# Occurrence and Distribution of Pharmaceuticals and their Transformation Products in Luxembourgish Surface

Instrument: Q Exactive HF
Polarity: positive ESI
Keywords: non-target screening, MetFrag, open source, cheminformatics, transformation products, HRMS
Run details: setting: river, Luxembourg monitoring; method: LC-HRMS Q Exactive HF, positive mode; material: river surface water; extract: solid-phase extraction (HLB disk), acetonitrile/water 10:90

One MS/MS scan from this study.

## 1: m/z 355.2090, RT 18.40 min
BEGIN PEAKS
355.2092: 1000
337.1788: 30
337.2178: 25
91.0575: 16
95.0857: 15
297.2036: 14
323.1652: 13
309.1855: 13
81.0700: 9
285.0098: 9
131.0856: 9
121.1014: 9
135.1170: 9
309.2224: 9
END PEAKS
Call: Low-mass fragments fit 135.1170 C10H15+, 131.0856 C10H11+, 121.1014 C9H13+, 95.0857 C7H11+, 81.0700 C6H9+.
